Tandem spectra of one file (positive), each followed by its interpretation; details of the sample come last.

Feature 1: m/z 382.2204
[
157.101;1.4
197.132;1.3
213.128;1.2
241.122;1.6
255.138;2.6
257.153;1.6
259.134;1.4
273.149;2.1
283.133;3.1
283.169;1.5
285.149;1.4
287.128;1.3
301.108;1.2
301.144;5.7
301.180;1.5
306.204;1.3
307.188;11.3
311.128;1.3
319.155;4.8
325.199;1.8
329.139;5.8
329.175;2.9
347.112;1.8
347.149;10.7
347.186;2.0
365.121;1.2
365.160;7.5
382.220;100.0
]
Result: No annotation. tR 5.6 min.

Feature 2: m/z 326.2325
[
76.040;69.2 (C2H6NO2+)
79.055;19.4 (C6H7+)
81.070;56.2 (C6H9+)
83.086;15.3 (C6H11+)
93.070;29.0 (C7H9+)
95.086;65.6 (C7H11+)
107.086;25.8 (C8H11+)
109.102;55.3 (C8H13+)
117.091;26.4 (C6H13O2+)
119.086;16.1 (C9H11+)
121.101;33.2 (C9H13+)
123.117;24.5 (C9H15+)
133.101;19.7 (C10H13+)
135.117;22.5 (C10H15+)
145.101;16.1 (C11H13+)
159.117;17.9 (C12H15+)
173.132;17.5 (C13H17+)
215.179;26.6 (C16H23+)
233.190;35.0 (C16H25O+ (loss of C2H7NO3))
245.117;20.5
251.201;100.0 (C16H27O2+ (loss of C2H5NO2))
263.128;21.7
280.227;25.6 (C17H30NO2+ (loss of CH2O2))
291.123;37.5
291.159;18.3
308.221;17.0
309.133;42.5
326.233;30.8 (precursor)
]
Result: Tentatively the lipid FA 16:2;O amide of glycine (C18H31NO4, [M+H]+). tR 5.6 min.

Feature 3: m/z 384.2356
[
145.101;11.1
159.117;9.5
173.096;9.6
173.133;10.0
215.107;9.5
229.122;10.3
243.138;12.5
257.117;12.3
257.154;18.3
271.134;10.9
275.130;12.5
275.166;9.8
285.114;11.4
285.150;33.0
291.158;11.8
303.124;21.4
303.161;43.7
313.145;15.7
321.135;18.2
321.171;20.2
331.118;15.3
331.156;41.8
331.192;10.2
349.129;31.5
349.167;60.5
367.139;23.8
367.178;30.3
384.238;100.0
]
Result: Composition C18H35NNaO6+; not identified further. This ion alone may not settle the call. Much of the strong signal is not assigned to this ion. tR 5.7 min.

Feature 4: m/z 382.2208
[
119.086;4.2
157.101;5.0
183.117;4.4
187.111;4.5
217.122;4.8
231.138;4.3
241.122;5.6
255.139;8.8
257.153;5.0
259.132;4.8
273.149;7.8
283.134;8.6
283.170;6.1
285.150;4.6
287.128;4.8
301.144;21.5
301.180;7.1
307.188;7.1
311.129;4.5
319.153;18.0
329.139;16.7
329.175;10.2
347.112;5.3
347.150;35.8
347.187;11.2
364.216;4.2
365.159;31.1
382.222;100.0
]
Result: Likely formula C20H28O6 ([M+NH4]+, ion C20H32NO6+). tR 5.7 min.

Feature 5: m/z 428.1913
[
107.086;9.6 (C8H11+)
109.065;11.6 (C7H9O+)
119.086;10.9 (C9H11+)
121.101;10.5 (C9H13+)
134.097;100.0
139.075;10.8 (C8H11O2+)
187.112;9.4 (C13H15O+)
213.127;11.0 (C15H17O+)
226.063;56.5 (C14H10O3+•)
255.139;10.3 (C17H19O2+)
269.118;10.2 (C17H17O3+)
287.129;10.8 (C17H19O4+)
301.144;15.8 (C18H21O4+)
305.139;11.3 (C17H21O5+)
319.155;11.2 (C18H23O5+)
329.138;20.3 (C19H21O5+ (loss of CH9NO4))
329.175;16.9
333.134;9.9 (C18H21O6+ (loss of C2H9NO3))
347.149;35.7 (C19H23O6+ (loss of CH7NO3))
347.187;21.0
357.133;10.3
357.170;16.2
365.160;22.9 (C19H25O7+ (loss of CH5NO2))
375.143;33.9 (C20H23O7+ (loss of 2 H2O + NH3))
375.181;21.1
393.154;42.2
393.193;20.5
411.162;19.3
]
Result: Best ion formula, uncertain: C20H30NO9+. tR 5.7 min.

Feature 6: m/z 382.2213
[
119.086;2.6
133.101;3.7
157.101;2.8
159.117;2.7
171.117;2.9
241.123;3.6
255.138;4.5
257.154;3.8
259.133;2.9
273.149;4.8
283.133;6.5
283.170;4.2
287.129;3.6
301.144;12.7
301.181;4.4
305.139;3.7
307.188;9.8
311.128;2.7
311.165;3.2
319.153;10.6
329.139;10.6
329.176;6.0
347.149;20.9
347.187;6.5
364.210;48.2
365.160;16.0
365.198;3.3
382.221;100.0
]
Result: Likely formula C20H28O6 ([M+NH4]+, ion C20H32NO6+). tR 5.9 min.

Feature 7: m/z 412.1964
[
107.086;13.8 (C8H11+)
119.086;11.6 (C9H11+)
133.101;12.7 (C10H13+)
203.107;12.7 (C13H15O2+)
215.106;11.6 (C14H15O2+)
227.141;12.2
243.138;15.4 (C16H19O2+)
257.153;17.5 (C17H21O2+)
267.138;13.4 (C18H19O2+)
271.133;16.9 (C17H19O3+)
285.148;27.2 (C18H21O3+)
289.144;15.4 (C17H21O4+)
303.159;20.0 (C18H23O4+)
313.143;38.9 (C19H21O4+ (loss of CH9NO4))
313.179;16.2
317.139;15.9 (C18H21O5+ (loss of C2H9NO3))
331.154;50.0 (C19H23O5+ (loss of CH7NO3))
331.191;16.1
335.149;16.5 (C18H23O6+ (loss of C2H7NO2))
341.140;17.8 (C20H21O5+ (loss of H9NO3))
341.172;15.8
349.164;43.4 (C19H25O6+ (loss of CH5NO2))
359.149;58.1 (C20H23O6+ (loss of 2 H2O + NH3))
359.186;19.4
377.158;100.0
377.197;18.0
395.170;54.5 (C20H27O8+ (loss of NH3))
412.192;11.3
]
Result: Likely formula C20H26O8 ([M+NH4]+, ion C20H30NO8+). tR 6.0 min.

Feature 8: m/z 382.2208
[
115.076;3.7 (C6H11O2+)
171.116;2.8 (C13H15+)
187.112;2.8 (C13H15O+)
189.091;3.0 (C12H13O2+)
239.143;2.9 (C17H19O+)
255.138;5.2 (C17H19O2+)
257.153;6.1 (C17H21O2+)
259.132;2.9
273.149;5.1 (C17H21O3+)
283.136;5.0
283.165;4.9
285.149;3.0 (C18H21O3+ (loss of C2H11NO3))
287.129;3.0 (C17H19O4+ (loss of C3H13NO2))
301.144;11.5 (C18H21O4+ (loss of C2H11NO2))
301.180;4.8 (C19H25O3+ (loss of CH7NO3))
305.139;3.8 (C17H21O5+ (loss of C3H11NO))
307.188;9.6
311.128;3.8
311.165;2.6 (C20H23O3+ (loss of H9NO3))
319.155;8.4 (C18H23O5+ (loss of C2H9NO))
329.138;10.6
329.175;6.8 (C20H25O4+ (loss of 2 H2O + NH3))
347.149;20.1
347.187;8.9 (C20H27O5+ (loss of H2O + NH3))
364.213;5.5 (C20H30NO5+ (loss of H2O))
365.160;17.5
365.198;3.1
382.221;100.0 (precursor)
]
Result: Composition C20H32NO6+; not identified further. tR 6.0 min.

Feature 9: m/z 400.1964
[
97.065;25.2 (C6H9O+)
107.086;17.6 (C8H11+)
109.066;16.6 (C7H9O+)
115.076;48.0 (C6H11O2+)
119.086;14.5 (C9H11+)
123.080;14.9 (C8H11O+)
165.091;14.9 (C10H13O2+)
217.122;17.9 (C14H17O2+)
245.118;15.4
255.139;16.4 (C17H19O2+)
259.133;22.1 (C16H19O3+)
273.149;28.9 (C17H21O3+)
283.133;14.8 (C18H19O3+)
291.159;21.5 (C17H23O4+)
301.143;45.5 (C18H21O4+ (loss of CH9NO4))
301.180;18.2
305.138;19.4
319.154;64.4 (C18H23O5+ (loss of CH7NO3))
319.190;17.9
323.149;15.0 (C17H23O6+ (loss of C2H7NO2))
329.138;29.4
329.175;23.3
337.164;37.5 (C18H25O6+ (loss of CH5NO2))
347.149;63.0 (C19H23O6+ (loss of 2 H2O + NH3))
347.186;32.3
365.159;100.0
365.197;24.8
383.170;33.7 (C19H27O8+ (loss of NH3))
]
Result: Likely formula C19H26O8 ([M+NH4]+, ion C19H30NO8+). tR 6.1 min.

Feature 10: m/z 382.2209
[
87.045;9.3 (C4H7O2+)
115.076;10.3 (C6H11O2+)
119.086;13.3 (C9H11+)
171.117;8.7 (C13H15+)
213.127;10.4
229.123;9.1
231.139;9.4 (C15H19O2+)
241.123;12.5
255.138;17.5 (C17H19O2+)
257.153;12.5 (C17H21O2+)
273.148;15.2 (C17H21O3+)
283.133;18.5 (C18H19O3+ (loss of C2H13NO3))
283.169;12.5
287.128;10.0 (C17H19O4+ (loss of C3H13NO2))
287.164;8.8 (C18H23O3+ (loss of C2H9NO3))
301.144;40.5 (C18H21O4+ (loss of C2H11NO2))
301.179;12.7
305.138;15.5 (C17H21O5+ (loss of C3H11NO))
307.188;10.2
311.165;8.9 (C20H23O3+ (loss of H9NO3))
319.154;40.8 (C18H23O5+ (loss of C2H9NO))
329.138;27.2
329.175;25.6 (C20H25O4+ (loss of 2 H2O + NH3))
347.149;62.5
347.186;33.9 (C20H27O5+ (loss of H2O + NH3))
365.159;52.5
365.198;16.3 (C20H29O6+ (loss of NH3))
382.224;100.0 (precursor)
]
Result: Likely formula C20H28O6 ([M+NH4]+, ion C20H32NO6+). tR 6.1 min.

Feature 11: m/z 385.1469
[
89.060;2.3 (C4H9O2+)
97.065;2.1 (C6H9O+)
107.086;2.0 (C8H11+)
109.065;2.3 (C7H9O+)
117.091;12.8 (C6H13O2+)
118.095;6.1
119.086;2.5 (C9H11+)
123.081;2.1 (C8H11O+)
127.037;2.3 (C4H8NaO3+)
159.117;2.3 (C12H15+)
161.096;2.7 (C11H13O+)
173.096;2.2 (C12H13O+)
175.133;3.9 (C9H19O3+)
176.136;3.3
195.063;23.8 (C8H12NaO4+)
207.082;2.2
213.073;34.9 (C8H14NaO5+)
281.099;32.2 (C12H18NaO6+)
299.110;28.8 (C12H20NaO7+ (loss of C4H6O2))
303.159;2.2
310.206;14.4
332.156;3.3
349.165;2.8
350.166;6.4
367.229;2.5
368.177;2.2
368.271;4.6
385.147;100.0 (precursor)
]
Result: [M+Na]+ of C16H26O9; a weak lead is CC(O)CC(=O)OC(C)CC(=O)OC(C)CC(=O)OC(C)CC(=O)O or something close to it. tR 6.2 min.
Ranked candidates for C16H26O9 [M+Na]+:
- CC(O)CC(=O)OC(C)CC(=O)OC(C)CC(=O)OC(C)CC(=O)O, p=0.40
- none of these, p=0.60

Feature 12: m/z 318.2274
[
76.040;20.1 (C2H6NO2+)
81.070;17.7 (C6H9+)
93.070;18.9 (C7H9+)
95.086;29.5 (C7H11+)
97.065;82.8 (C6H9O+)
99.045;100.0 (C5H7O2+)
101.060;45.3 (C5H9O2+)
109.065;25.2 (C7H9O+)
109.102;24.4 (C8H13+)
115.076;37.2 (C6H11O2+)
123.081;36.1 (C8H11O+)
133.101;24.7 (C10H13+)
137.096;22.0 (C9H13O+)
157.086;22.5 (C8H13O3+)
167.089;22.9
169.105;45.5
184.116;23.1
189.164;19.4 (C14H21+)
202.126;39.2
219.138;17.8 (C14H19O2+ (loss of C2H13NO3))
233.154;21.4 (C15H21O2+ (loss of CH11NO3))
237.148;22.1
247.133;21.8
248.131;67.7
251.164;32.3 (C15H23O3+ (loss of CH9NO2))
265.143;41.4
282.152;16.9
283.153;16.9
]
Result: Best ion formula, uncertain: C16H32NO5+. This ion alone may not settle the call. tR 6.2 min.

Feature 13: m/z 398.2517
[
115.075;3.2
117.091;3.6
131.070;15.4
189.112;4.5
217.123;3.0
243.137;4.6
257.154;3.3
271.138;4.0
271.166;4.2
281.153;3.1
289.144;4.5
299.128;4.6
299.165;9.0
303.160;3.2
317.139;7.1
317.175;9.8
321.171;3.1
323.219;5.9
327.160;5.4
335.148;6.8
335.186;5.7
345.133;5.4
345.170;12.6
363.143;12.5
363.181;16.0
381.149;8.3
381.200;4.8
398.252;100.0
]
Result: Composition C19H37NNaO6+; not identified further. This ion alone may not settle the call. tR 6.2 min.

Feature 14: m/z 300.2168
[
76.040;66.6 (C2H6NO2+)
81.070;27.5 (C6H9+)
85.029;22.6 (C4H5O2+)
85.065;19.3 (C5H9O+)
93.070;21.3 (C7H9+)
95.086;45.0 (C7H11+)
107.086;23.3 (C8H11+)
109.101;38.4 (C8H13+)
119.086;25.5 (C9H11+)
121.101;24.4 (C9H13+)
123.081;21.3 (C8H11O+)
123.117;19.8 (C9H15+)
133.101;33.9 (C10H13+)
139.111;23.6 (C9H15O+)
155.107;29.3 (C9H15O2+)
159.117;20.5 (C12H15+)
189.164;39.0 (C14H21+)
201.128;22.6 (C14H17O+ (loss of C2H13NO3))
205.122;23.0 (C13H17O2+ (loss of C3H13NO2))
207.174;20.3 (C14H23O+ (loss of C2H7NO3))
219.138;38.1 (C14H19O2+ (loss of C2H11NO2))
237.148;41.5 (C14H21O3+ (loss of C2H9NO))
241.143;55.5 (C13H21O4+ (loss of C3H9N))
243.195;34.8 (C14H27O3+ (loss of C2H3NO))
247.133;55.6
265.143;100.0
283.154;40.4
300.218;56.9 (precursor)
]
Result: Best ion formula, uncertain: C16H30NO4+. tR 6.2 min.
Ranked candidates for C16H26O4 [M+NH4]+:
- CC12CC(O)C3C(C)(C)C(O)CCC3(C)C1CC(=O)O2, p=0.18
- none of these, p=0.82

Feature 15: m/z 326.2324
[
76.040;77.1 (C2H6NO2+)
81.070;49.3 (C6H9+)
93.070;41.4 (C7H9+)
95.086;60.5 (C7H11+)
105.070;37.3 (C8H9+)
107.086;52.5 (C8H11+)
109.102;37.7 (C8H13+)
119.086;31.2 (C9H11+)
121.101;46.8 (C9H13+)
131.086;30.4 (C10H11+)
133.101;33.7 (C10H13+)
135.117;39.4 (C10H15+)
145.101;55.2 (C11H13+)
159.117;37.0 (C12H15+)
163.112;34.2 (C11H15O+)
173.133;29.2 (C13H17+)
215.180;38.4 (C16H23+)
227.143;42.5 (C16H19O+ (loss of C2H13NO3))
245.117;43.2
245.153;66.9 (C16H21O2+ (loss of C2H11NO2))
255.138;39.5
263.128;33.2
263.163;29.9
273.148;75.1
291.123;67.5
291.159;100.0
309.133;76.7
309.170;82.1
]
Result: Best ion formula, uncertain: C18H32NO4+. tR 6.3 min.

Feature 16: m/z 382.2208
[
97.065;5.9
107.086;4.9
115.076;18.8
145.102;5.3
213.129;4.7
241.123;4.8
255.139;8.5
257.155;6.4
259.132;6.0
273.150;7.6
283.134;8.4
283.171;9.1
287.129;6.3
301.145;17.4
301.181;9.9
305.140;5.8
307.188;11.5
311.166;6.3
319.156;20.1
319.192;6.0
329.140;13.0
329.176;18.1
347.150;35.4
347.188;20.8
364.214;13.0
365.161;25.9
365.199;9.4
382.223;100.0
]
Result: Likely formula C20H28O6 ([M+NH4]+, ion C20H32NO6+). tR 6.3 min.

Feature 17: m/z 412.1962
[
107.086;28.1 (C8H11+)
117.091;53.6 (C6H13O2+)
123.080;20.1 (C8H11O+)
161.060;22.6 (C10H9O2+)
175.133;17.4 (C9H19O3+)
192.102;20.0 (C11H14NO2+)
243.137;20.7
257.154;22.8 (C17H21O2+)
267.138;17.0 (C18H19O2+)
271.133;22.9 (C17H19O3+)
285.148;29.4 (C18H21O3+)
289.144;19.5 (C17H21O4+)
299.127;18.9 (C18H19O4+)
303.159;37.9 (C18H23O4+)
313.143;42.7 (C19H21O4+ (loss of CH9NO4))
313.180;32.4
317.138;21.1 (C18H21O5+ (loss of C2H9NO3))
331.154;62.7 (C19H23O5+ (loss of CH7NO3))
331.191;33.5
341.175;25.2
349.165;55.5 (C19H25O6+ (loss of CH5NO2))
359.148;68.1
359.186;35.5
367.268;23.6
377.159;100.0
377.198;30.3
395.169;63.6
412.191;19.5
]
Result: Likely formula C20H26O8 ([M+NH4]+, ion C20H30NO8+). tR 6.3 min.

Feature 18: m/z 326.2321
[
76.040;100.0 (C2H6NO2+)
79.055;23.4 (C6H7+)
81.070;44.0 (C6H9+)
91.055;13.7 (C7H7+)
93.070;34.5 (C7H9+)
95.086;40.5 (C7H11+)
105.070;14.2 (C8H9+)
107.086;27.7 (C8H11+)
109.101;24.7 (C8H13+)
119.086;18.6 (C9H11+)
121.101;35.4 (C9H13+)
123.117;17.2 (C9H15+)
131.086;21.9 (C10H11+)
133.101;23.3 (C10H13+)
135.117;46.1 (C10H15+)
145.101;20.6 (C11H13+)
147.117;42.9 (C11H15+)
149.132;29.7 (C11H17+)
159.117;21.4 (C12H15+)
161.132;19.8 (C12H17+)
173.132;21.7 (C13H17+)
179.143;9.4 (C12H19O+)
215.179;69.2 (C16H23+)
233.190;49.3 (C16H25O+ (loss of C2H7NO3))
251.200;21.2 (C16H27O2+ (loss of C2H5NO2))
254.175;18.4 (C14H24NO3+ (loss of C4H8O))
308.222;17.0
326.234;8.8 (precursor)
]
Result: Tentatively the lipid FA 16:2;O amide of glycine (C18H31NO4, [M+H]+). tR 6.4 min.

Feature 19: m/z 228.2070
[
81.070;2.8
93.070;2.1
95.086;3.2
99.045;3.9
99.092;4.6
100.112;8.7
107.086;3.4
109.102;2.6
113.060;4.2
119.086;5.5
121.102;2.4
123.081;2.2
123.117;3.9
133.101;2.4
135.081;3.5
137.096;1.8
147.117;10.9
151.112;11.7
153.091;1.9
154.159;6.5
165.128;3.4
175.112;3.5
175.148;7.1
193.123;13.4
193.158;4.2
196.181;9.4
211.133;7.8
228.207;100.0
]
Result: Mass differences fit CH4O to 196.181. Small ions: 154.159 C10H20N+, 123.117 C9H15+, 109.102 C8H13+, 100.112 C6H14N+, 99.092 C5H11N2+, 95.086 C7H11+, 81.070 C6H9+. tR 6.5 min.

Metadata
Source given for the study: environmental samples
Acquired on: Q Exactive
This injection: depth (m): 10; material: seawater dissolved organic matter; setting: nearshore; extract: solid phase extraction (PPL), methanol elution; method: C18 reverse phase, Q Exactive
Data set: DOM samples from Aruba 2019
